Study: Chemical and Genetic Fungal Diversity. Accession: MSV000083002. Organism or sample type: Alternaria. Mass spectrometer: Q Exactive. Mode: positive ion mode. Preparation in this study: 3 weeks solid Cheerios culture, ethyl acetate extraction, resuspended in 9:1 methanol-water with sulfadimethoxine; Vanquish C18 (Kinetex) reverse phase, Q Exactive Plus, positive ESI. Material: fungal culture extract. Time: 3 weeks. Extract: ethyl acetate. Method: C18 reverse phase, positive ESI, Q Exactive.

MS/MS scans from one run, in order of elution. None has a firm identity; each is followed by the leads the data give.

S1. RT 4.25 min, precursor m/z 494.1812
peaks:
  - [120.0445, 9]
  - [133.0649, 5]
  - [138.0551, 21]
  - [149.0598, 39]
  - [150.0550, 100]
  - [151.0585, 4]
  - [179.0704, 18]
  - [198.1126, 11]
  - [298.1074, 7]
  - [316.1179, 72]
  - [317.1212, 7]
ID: Tentative formulas, best first: C27H28NO8+ (90% of fragment height). Assuming C27H28NO8+: fragment formulas: 316.1179 C17H18NO5+, 298.1074 C17H16NO4+, 198.1126 C10H16NO3+, 179.0704 C10H11O3+, 150.0550 C8H8NO2+, 149.0598 C9H9O2+, 138.0551 C7H8NO2+, 133.0649 C9H9O+, 120.0445 C7H6NO+. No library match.

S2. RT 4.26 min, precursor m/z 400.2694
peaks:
  - [72.0809, 15, "C4H10N+"]
  - [82.0652, 14, "C5H8N+"]
  - [86.0965, 18, "C5H12N+"]
  - [90.0550, 20, "C3H8NO2+"]
  - [139.1119, 35, "C9H15O+"]
  - [143.0816, 11]
  - [145.0648, 11, "C10H9O+"]
  - [171.0804, 15, "C12H11O+"]
  - [182.1540, 20, "C11H20NO+"]
  - [188.1071, 19, "C12H14NO+"]
  - [210.1490, 100, "C12H20NO2+ (loss of C9H18O4)"]
  - [228.1595, 61, "C12H22NO3+ (loss of C9H16O3)"]
  - [242.1539, 18]
  - [261.1463, 16]
  - [293.2112, 17, "C18H29O3+ (loss of C3H9NO3)"]
  - [355.1884, 50]
  - [382.2588, 32, "C21H36NO5+ (loss of H2O)"]
  - [400.2682, 26, "C21H38NO6+ (precursor)"]
ID: C21H38NO6+; most likely C21H37NO6 as [M+H]+. No structure assigned. Confidence 0.82.

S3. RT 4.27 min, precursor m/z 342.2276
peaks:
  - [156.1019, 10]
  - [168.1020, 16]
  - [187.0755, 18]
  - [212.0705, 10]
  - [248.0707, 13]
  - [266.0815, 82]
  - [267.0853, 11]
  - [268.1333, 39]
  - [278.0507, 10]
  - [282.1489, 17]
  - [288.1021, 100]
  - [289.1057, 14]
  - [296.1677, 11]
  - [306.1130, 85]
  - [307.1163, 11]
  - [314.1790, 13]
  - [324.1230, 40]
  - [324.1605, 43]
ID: Composition C18H32NO5+; not identified further. This scan alone may not settle the call. Much of the strong signal is not assigned to this ion.

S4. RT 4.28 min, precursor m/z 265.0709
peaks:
  - [83.0491, 8, "C5H7O+ (loss of C8H6O5)"]
  - [93.0699, 3, "C7H9+ (loss of C6H4O6)"]
  - [135.0441, 4, "C8H7O2+ (loss of C5H6O4)"]
  - [139.0390, 31, "C7H7O3+ (loss of C6H6O3)"]
  - [139.0753, 8]
  - [159.0803, 3, "C11H11O+ (loss of C2H2O5)"]
  - [179.0339, 10, "C9H7O4+ (loss of C4H6O2)"]
  - [191.0704, 6, "C11H11O3+ (loss of C2H2O3)"]
  - [191.1067, 4]
  - [197.0446, 17, "C9H9O5+ (loss of C4H4O)"]
  - [203.0705, 11, "C12H11O3+ (loss of CH2O3)"]
  - [203.1067, 25]
  - [219.0653, 9, "C12H11O4+ (loss of CH2O2)"]
  - [219.0998, 3]
  - [247.0965, 30]
  - [247.1687, 5]
  - [248.0706, 3]
  - [265.0708, 100, "C13H13O6+ (precursor)"]
ID: C13H13O6+; most likely C13H12O6 as [M+H]+. No structure assigned. Confidence 0.87.

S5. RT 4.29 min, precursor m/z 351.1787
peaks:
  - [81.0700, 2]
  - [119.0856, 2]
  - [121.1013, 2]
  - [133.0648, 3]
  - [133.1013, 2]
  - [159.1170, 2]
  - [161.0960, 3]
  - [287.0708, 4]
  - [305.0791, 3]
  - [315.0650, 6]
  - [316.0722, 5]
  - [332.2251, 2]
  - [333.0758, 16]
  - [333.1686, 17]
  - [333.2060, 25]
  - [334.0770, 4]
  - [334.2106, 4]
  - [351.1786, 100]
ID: Tentative composition C19H27O6+. This scan alone may not settle the call.

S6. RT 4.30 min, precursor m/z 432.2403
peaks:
  - [118.0862, 19, "C5H12NO2+"]
  - [130.0652, 14, "C9H8N+"]
  - [139.1118, 18, "C9H15O+"]
  - [146.0812, 46, "C6H12NO3+"]
  - [156.0807, 15, "C11H10N+"]
  - [159.0918, 15]
  - [173.1062, 19]
  - [187.0752, 100, "C12H11O2+"]
  - [188.0704, 27, "C11H10NO2+"]
  - [201.1024, 40]
  - [205.0971, 15]
  - [215.1180, 30]
  - [247.1078, 35]
  - [276.1265, 17, "C12H22NO4S+ (loss of C9H16O2)"]
  - [293.2111, 20, "C18H29O3+ (loss of C3H9NO3S)"]
  - [300.1264, 14, "C14H22NO4S+ (loss of C7H16O2)"]
  - [316.1589, 20]
  - [414.2308, 52, "C21H36NO5S+ (loss of H2O)"]
ID: Tentative composition C21H38NO6S+. This scan alone may not settle the call. Confidence 0.70.

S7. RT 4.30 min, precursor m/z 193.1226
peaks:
  - [91.0542, 23, "C7H7+ (loss of C5H10O2)"]
  - [93.0699, 22, "C7H9+ (loss of C5H8O2)"]
  - [105.0699, 40, "C8H9+ (loss of C4H8O2)"]
  - [107.0855, 28, "C8H11+ (loss of C4H6O2)"]
  - [119.0856, 39, "C9H11+ (loss of C3H6O2)"]
  - [121.0648, 48, "C8H9O+ (loss of C4H8O)"]
  - [133.0649, 64, "C9H9O+ (loss of C3H8O)"]
  - [133.1012, 86, "C10H13+ (loss of C2H4O2)"]
  - [135.1168, 67, "C10H15+ (loss of C2H2O2)"]
  - [147.0441, 29]
  - [147.1169, 46, "C11H15+ (loss of CH2O2)"]
  - [157.1012, 19, "C12H13+ (loss of 2 H2O)"]
  - [161.0597, 23]
  - [174.0550, 91]
  - [175.0579, 21]
  - [175.1118, 62, "C12H15O+ (loss of H2O)"]
  - [175.1480, 36]
  - [193.1223, 100, "C12H17O2+ (precursor)"]
ID: Composition C12H17O2+; not identified further. Confidence 1.00.

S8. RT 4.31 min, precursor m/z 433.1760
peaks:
  - [86.0600, 11, "C4H8NO+"]
  - [130.0652, 14, "C9H8N+"]
  - [139.1118, 10, "C9H15O+"]
  - [146.0812, 37, "C6H12NO3+"]
  - [156.0809, 17, "C11H10N+"]
  - [159.0799, 12, "C11H11O+"]
  - [159.0915, 15, "C10H11N2+"]
  - [173.1065, 19, "C11H13N2+"]
  - [187.0752, 100, "C12H11O2+"]
  - [188.0693, 24]
  - [201.1023, 40, "C12H13N2O+"]
  - [205.0974, 15, "C11H13N2O2+"]
  - [215.1179, 30, "C13H15N2O+"]
  - [229.0973, 14, "C13H13N2O2+"]
  - [247.1078, 37, "C13H15N2O3+ (loss of C12H10O2)"]
  - [316.1597, 11]
  - [414.2309, 23]
  - [415.1775, 11]
ID: Tentative composition C25H25N2O5+. Confidence 0.59.
Structure candidates for C25H24N2O5 [M+H]+, most likely first: CCc1ccc2c(COC(=O)CCC(=O)N3CCC(c4ccccc4)=N3)cc(=O)oc2c1 (0.14) | CC(=O)NC(Cc1c[nH]c2ccccc12)C(=O)OCc1cc(=O)oc2c(C)c(C)ccc12 (0.03) | not listed (0.83)

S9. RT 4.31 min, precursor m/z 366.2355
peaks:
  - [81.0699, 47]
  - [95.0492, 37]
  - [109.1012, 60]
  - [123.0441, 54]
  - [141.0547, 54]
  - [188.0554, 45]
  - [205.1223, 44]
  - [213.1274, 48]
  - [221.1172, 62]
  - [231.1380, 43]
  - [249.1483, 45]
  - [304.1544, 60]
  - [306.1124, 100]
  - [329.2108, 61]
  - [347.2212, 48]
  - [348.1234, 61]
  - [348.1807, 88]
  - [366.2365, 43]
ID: C21H33O5+; most likely C21H32O5 as [M+H]+. No structure assigned. What was isolated is the M+1 isotope of that ion. Confidence 0.74.

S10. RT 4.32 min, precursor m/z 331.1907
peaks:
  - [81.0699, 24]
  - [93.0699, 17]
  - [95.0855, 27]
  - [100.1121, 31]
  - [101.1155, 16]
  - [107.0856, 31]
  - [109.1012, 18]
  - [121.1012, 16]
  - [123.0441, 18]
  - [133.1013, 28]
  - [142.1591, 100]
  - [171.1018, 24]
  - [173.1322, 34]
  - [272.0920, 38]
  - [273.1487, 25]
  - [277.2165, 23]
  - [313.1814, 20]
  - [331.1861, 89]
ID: Mass differences fit H2O to 313.1814. Fragments with one fitting formula: 173.1322 C13H17+, 171.1018 C9H15O3+, 142.1591 C9H20N+, 133.1013 C10H13+, 123.0441 C7H7O2+, 109.1012 C8H13+, 107.0856 C8H11+, 100.1121 C6H14N+, 95.0855 C7H11+, 93.0699 C7H9+, 81.0699 C6H9+. No formula scored well. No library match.

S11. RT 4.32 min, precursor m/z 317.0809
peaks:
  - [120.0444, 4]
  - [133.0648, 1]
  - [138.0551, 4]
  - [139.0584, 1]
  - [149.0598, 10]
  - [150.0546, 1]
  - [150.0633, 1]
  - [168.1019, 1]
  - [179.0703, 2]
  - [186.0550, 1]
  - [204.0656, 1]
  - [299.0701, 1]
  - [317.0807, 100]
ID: Tentative composition C20H13O4+. May be an in-source fragment.

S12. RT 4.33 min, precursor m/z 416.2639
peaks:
  - [58.0654, 30, "C3H8N+"]
  - [67.0544, 16, "C5H7+"]
  - [99.0805, 17, "C6H11O+"]
  - [109.1013, 35, "C8H13+"]
  - [116.0343, 76, "C4H6NO3+"]
  - [130.0500, 34, "C5H8NO3+"]
  - [132.0656, 31, "C5H10NO3+"]
  - [139.1118, 96, "C9H15O+"]
  - [155.1066, 28, "C9H15O2+"]
  - [173.1174, 100, "C9H17O3+"]
  - [187.0755, 35, "C12H11O2+"]
  - [219.0652, 15, "C12H11O4+ (loss of C9H27NO3)"]
  - [247.1669, 35]
  - [263.1620, 21]
  - [293.2111, 40, "C18H29O3+ (loss of C3H9NO4)"]
  - [299.1754, 17]
  - [302.1593, 22, "C14H24NO6+ (loss of C7H14O)"]
  - [399.1771, 23]
ID: Tentative composition C21H38NO7+. Confidence 0.59.

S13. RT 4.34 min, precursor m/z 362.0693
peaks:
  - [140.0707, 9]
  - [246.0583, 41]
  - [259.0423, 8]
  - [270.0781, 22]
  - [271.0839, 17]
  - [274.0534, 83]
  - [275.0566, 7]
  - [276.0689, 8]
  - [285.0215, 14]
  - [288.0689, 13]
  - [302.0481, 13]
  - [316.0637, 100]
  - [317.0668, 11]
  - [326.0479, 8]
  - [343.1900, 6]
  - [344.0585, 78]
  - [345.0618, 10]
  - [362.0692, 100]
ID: Probably not a sample metabolite as such: iron adduct ion, FeC16H20NO5+. Confidence 0.55.

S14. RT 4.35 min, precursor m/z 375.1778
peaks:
  - [125.0209, 1, "C4H6NaO3+"]
  - [143.0315, 2, "C4H8NaO4+"]
  - [149.0598, 2, "C9H9O2+"]
  - [168.1019, 1]
  - [181.0472, 1, "C7H10NaO4+ (loss of C12H18O2)"]
  - [215.1430, 1, "C15H19O+ (loss of C4H9NaO5)"]
  - [217.1586, 2, "C15H21O+ (loss of C4H7NaO5)"]
  - [311.1619, 5, "C18H24NaO3+ (loss of CH2O2 + H2O)"]
  - [312.0330, 1]
  - [312.1651, 1]
  - [316.1542, 3]
  - [329.1723, 12, "C18H26NaO4+ (loss of CH2O2)"]
  - [330.1759, 1]
  - [334.1647, 1]
  - [357.1674, 7, "C19H26NaO5+ (loss of H2O)"]
  - [358.0380, 3]
  - [358.1697, 1]
  - [375.1776, 100, "C19H28NaO6+ (precursor)"]
ID: Tentative composition C19H28NaO6+. Confidence 0.66.

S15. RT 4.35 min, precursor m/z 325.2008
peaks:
  - [81.0699, 19, "C6H9+"]
  - [91.0542, 11, "C7H7+"]
  - [93.0699, 13, "C7H9+"]
  - [109.0648, 51, "C7H9O+"]
  - [119.0856, 14, "C9H11+"]
  - [133.1012, 35, "C10H13+ (loss of C8H16O5)"]
  - [135.1169, 44, "C10H15+ (loss of C8H14O5)"]
  - [137.0598, 99, "C8H9O2+ (loss of C10H20O3)"]
  - [137.0960, 15, "C9H13O+ (loss of C9H16O4)"]
  - [150.0914, 100]
  - [151.1117, 15, "C10H15O+ (loss of C8H14O4)"]
  - [161.0961, 20, "C11H13O+ (loss of C7H16O4)"]
  - [173.0808, 14, "C8H13O4+ (loss of C10H16O)"]
  - [179.1067, 14, "C11H15O2+ (loss of C7H14O3)"]
  - [271.1694, 31, "C18H23O2+ (loss of 3 H2O)"]
  - [289.1801, 43, "C18H25O3+ (loss of 2 H2O)"]
  - [307.1162, 22]
  - [307.1913, 28, "C18H27O4+ (loss of H2O)"]
ID: C18H29O5+; most likely C18H28O5 as [M+H]+. No structure assigned. Confidence 0.79.

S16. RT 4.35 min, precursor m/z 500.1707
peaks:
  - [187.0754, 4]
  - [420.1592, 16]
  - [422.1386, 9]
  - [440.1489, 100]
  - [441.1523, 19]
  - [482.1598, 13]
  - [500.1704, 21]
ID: Mass differences fit H2O to 482.1598, C2H4O2 to 440.1489. No formula scored well. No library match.

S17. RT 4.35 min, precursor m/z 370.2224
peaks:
  - [69.0336, 5, "C4H5O+"]
  - [85.0284, 5, "C4H5O2+"]
  - [87.0441, 19, "C4H7O2+"]
  - [103.0391, 16, "C4H7O3+"]
  - [105.0699, 6, "C8H9+"]
  - [145.1012, 10, "C11H13+"]
  - [147.1169, 25, "C11H15+"]
  - [187.1483, 12, "C14H19+ (loss of C5H13NO6)"]
  - [197.1326, 26, "C15H17+ (loss of C4H15NO6)"]
  - [199.1483, 8, "C15H19+ (loss of C4H13NO6)"]
  - [215.1432, 100]
  - [216.1466, 10]
  - [217.1586, 6, "C15H21O+ (loss of C4H11NO5)"]
  - [226.0896, 5]
  - [233.1537, 5, "C15H21O2+ (loss of C4H11NO4)"]
  - [317.1743, 7, "C19H25O4+ (loss of 2 H2O + NH3)"]
  - [335.1856, 15, "C19H27O5+ (loss of H2O + NH3)"]
  - [353.1508, 9]
ID: Tentative composition C19H32NO6+. Confidence 0.56.

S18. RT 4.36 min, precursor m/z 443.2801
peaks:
  - [109.1013, 12, "C8H13+"]
  - [114.0551, 34]
  - [139.1119, 28, "C9H15O+"]
  - [142.0863, 24]
  - [155.1066, 14, "C9H15O2+"]
  - [156.0656, 86]
  - [173.1173, 27, "C9H17O3+"]
  - [240.1596, 21]
  - [311.1997, 34, "C21H27O2+ (loss of C6H12O3)"]
  - [328.1752, 46]
  - [329.1780, 12]
  - [367.2264, 11, "C24H31O3+ (loss of C3H8O2)"]
  - [389.2473, 16, "C27H33O2+ (loss of 3 H2O)"]
  - [407.2580, 100, "C27H35O3+ (loss of 2 H2O)"]
  - [408.2613, 18]
  - [425.2675, 72, "C27H37O4+ (loss of H2O)"]
  - [426.2733, 12]
  - [443.2801, 64, "C27H39O5+ (precursor)"]
ID: Tentative composition C27H39O5+. This scan alone may not settle the call. Confidence 0.88.

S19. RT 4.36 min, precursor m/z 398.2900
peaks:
  - [69.0700, 4, "C5H9+"]
  - [70.0652, 30, "C4H8N+"]
  - [98.0965, 10, "C6H12N+"]
  - [99.0804, 4, "C6H11O+"]
  - [112.0757, 28, "C6H10NO+"]
  - [114.0914, 4, "C6H12NO+"]
  - [139.1119, 4, "C9H15O+"]
  - [147.1168, 4, "C11H15+"]
  - [157.1224, 6, "C9H17O2+"]
  - [196.1697, 19, "C12H22NO+"]
  - [197.1325, 4, "C15H17+"]
  - [215.1431, 14, "C15H19O+ (loss of C7H21NO4)"]
  - [245.1512, 7]
  - [284.1856, 15, "C15H26NO4+ (loss of C7H14O)"]
  - [335.1852, 4]
  - [379.2466, 5]
  - [380.2852, 4]
  - [398.2915, 100, "C22H40NO5+ (precursor)"]
ID: Tentative composition C22H40NO5+. Confidence 0.81.

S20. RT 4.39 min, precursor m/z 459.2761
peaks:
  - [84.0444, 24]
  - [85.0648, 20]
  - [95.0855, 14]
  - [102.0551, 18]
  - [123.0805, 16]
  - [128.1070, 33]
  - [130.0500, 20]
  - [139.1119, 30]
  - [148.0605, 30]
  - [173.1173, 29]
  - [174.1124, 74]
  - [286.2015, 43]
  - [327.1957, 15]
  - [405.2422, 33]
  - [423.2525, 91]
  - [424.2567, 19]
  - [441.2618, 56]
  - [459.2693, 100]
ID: Fragments with one fitting formula: 174.1124 C8H16NO3+, 173.1173 C9H17O3+, 148.0605 C5H10NO4+, 139.1119 C9H15O+, 130.0500 C5H8NO3+, 128.1070 C7H14NO+, 123.0805 C8H11O+, 102.0551 C4H8NO2+, 95.0855 C7H11+, 85.0648 C5H9O+, 84.0444 C4H6NO+. No formula scored well. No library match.

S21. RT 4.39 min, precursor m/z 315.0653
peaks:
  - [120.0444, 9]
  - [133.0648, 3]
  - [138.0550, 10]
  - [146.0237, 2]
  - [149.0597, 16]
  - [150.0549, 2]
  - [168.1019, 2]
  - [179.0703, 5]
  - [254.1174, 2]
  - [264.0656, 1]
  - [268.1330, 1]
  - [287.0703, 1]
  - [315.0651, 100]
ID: Composition C20H11O4+; not identified further. This ion alone may not settle the call.

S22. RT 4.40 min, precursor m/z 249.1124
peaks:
  - [81.0699, 10, "C6H9+ (loss of C8H8O4)"]
  - [95.0492, 11, "C6H7O+ (loss of C8H10O3)"]
  - [95.0855, 15, "C7H11+ (loss of C7H6O4)"]
  - [107.0855, 12, "C8H11+ (loss of C6H6O4)"]
  - [109.1012, 37, "C8H13+ (loss of C6H4O4)"]
  - [133.0649, 14, "C9H9O+ (loss of C5H8O3)"]
  - [135.0441, 77, "C8H7O2+ (loss of C6H10O2)"]
  - [135.0804, 13, "C9H11O+ (loss of C5H6O3)"]
  - [141.0547, 11, "C7H9O3+ (loss of C7H8O)"]
  - [145.0648, 23, "C10H9O+ (loss of C4H8O3)"]
  - [147.0441, 27, "C9H7O2+ (loss of C5H10O2)"]
  - [161.0961, 100, "C11H13O+ (loss of C3H4O3)"]
  - [185.1325, 14]
  - [189.0911, 49, "C12H13O2+ (loss of C2H4O2)"]
  - [189.1638, 15]
  - [203.1431, 11]
  - [213.1276, 24]
  - [231.1380, 56]
ID: C14H17O4+; most likely C14H16O4 as [M+H]+. No structure assigned. Confidence 0.84.

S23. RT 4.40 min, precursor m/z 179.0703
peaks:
  - [105.0699, 9, "C8H9+ (loss of C2H2O3)"]
  - [119.0855, 5]
  - [120.0444, 18]
  - [121.0648, 7, "C8H9O+ (loss of C2H2O2)"]
  - [133.0648, 46, "C9H9O+ (loss of CH2O2)"]
  - [134.0964, 83]
  - [138.0549, 5]
  - [149.0597, 100, "C9H9O2+ (loss of CH2O)"]
  - [150.0631, 6]
  - [161.0597, 8, "C10H9O2+ (loss of H2O)"]
  - [161.0960, 10]
  - [179.0704, 10, "C10H11O3+ (precursor)"]
ID: C10H11O3+; most likely C10H10O3 as [M+H]+. No structure assigned. Confidence 0.83.

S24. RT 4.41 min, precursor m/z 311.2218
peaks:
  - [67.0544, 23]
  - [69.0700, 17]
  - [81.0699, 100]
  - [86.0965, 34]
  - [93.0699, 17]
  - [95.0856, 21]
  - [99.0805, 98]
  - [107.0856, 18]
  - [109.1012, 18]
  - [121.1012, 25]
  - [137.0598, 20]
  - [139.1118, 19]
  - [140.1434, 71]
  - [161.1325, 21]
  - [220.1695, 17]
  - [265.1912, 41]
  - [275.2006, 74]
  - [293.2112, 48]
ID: Mass differences fit H2O to 293.2112, 2 H2O to 275.2006. Fragments with one fitting formula: 161.1325 C12H17+, 140.1434 C9H18N+, 139.1118 C9H15O+, 137.0598 C8H9O2+, 109.1012 C8H13+, 107.0856 C8H11+, 99.0805 C6H11O+, 95.0856 C7H11+, 93.0699 C7H9+, 86.0965 C5H12N+, 81.0699 C6H9+, 69.0700 C5H9+, 67.0544 C5H7+. No formula scored well. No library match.

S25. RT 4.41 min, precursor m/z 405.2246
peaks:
  - [135.0422, 2, "C6H8NaO2+"]
  - [345.1671, 1, "C18H26NaO5+ (loss of C3H8O)"]
  - [359.2192, 28, "C20H32NaO4+ (loss of CH2O2)"]
  - [360.2226, 4]
  - [387.1776, 2]
  - [387.2222, 1]
  - [405.2256, 100, "C21H34NaO6+ (precursor)"]
ID: Tentative composition C21H34NaO6+. Confidence 0.89.
